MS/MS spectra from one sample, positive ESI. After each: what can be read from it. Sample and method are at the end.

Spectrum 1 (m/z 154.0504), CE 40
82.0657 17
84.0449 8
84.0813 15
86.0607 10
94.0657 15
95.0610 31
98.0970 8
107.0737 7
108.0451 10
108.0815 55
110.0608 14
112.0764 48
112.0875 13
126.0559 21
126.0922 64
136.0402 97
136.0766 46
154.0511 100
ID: Likely formula C7H7NO3 ([M+H]+, ion C7H8NO3+).

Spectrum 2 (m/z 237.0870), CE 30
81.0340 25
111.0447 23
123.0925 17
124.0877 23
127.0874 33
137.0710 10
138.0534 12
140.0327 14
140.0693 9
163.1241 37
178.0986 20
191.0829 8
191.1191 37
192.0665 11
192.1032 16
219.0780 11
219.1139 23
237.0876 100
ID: Tentative composition C11H13N2O4+. This scan alone may not settle the call.

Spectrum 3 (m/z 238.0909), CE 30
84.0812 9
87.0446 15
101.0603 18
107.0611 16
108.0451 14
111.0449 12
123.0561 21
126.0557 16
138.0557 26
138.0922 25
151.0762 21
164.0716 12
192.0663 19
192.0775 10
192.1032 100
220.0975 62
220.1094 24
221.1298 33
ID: Tentative composition C11H13N2O4+. The selected precursor is its M+1 isotope peak.

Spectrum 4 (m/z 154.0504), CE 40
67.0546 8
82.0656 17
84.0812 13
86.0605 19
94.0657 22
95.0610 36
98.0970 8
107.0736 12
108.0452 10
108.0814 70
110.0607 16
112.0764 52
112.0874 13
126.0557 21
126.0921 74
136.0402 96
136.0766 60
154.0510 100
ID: Likely formula C7H7NO3 ([M+H]+, ion C7H8NO3+).

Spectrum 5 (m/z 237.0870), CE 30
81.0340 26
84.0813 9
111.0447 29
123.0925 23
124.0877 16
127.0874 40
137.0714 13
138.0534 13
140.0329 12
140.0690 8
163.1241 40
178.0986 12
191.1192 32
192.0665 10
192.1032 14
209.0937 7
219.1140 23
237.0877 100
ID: Tentative composition C11H13N2O4+. This scan alone may not settle the call.

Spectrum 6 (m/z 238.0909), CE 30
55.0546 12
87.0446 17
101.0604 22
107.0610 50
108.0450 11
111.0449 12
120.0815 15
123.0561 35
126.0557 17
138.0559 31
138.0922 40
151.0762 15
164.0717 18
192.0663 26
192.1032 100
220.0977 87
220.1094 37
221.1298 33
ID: Tentative composition C11H13N2O4+. The selected precursor is its M+1 isotope peak.

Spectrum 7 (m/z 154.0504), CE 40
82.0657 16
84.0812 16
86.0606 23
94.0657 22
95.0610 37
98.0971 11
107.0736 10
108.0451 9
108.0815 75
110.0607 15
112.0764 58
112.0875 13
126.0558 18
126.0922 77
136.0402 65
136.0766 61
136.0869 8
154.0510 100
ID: Likely formula C7H7NO3 ([M+H]+, ion C7H8NO3+).

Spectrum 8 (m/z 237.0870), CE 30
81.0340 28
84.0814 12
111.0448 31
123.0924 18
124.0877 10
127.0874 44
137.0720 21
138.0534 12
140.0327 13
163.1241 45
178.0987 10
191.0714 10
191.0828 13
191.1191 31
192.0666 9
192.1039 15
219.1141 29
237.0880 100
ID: Tentative composition C11H13N2O4+. This scan alone may not settle the call.

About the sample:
Mass spectrometer: Thermo Orbitrap Exploris 480
Clinical group: healthy control
Material: feces
Extract: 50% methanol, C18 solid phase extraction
This injection: sample source: Fecal sample; condition: Control; chromatography: Reversed phase; CORTECS UPLC T3 (50 x 2.1mm, 1.6um)
Project: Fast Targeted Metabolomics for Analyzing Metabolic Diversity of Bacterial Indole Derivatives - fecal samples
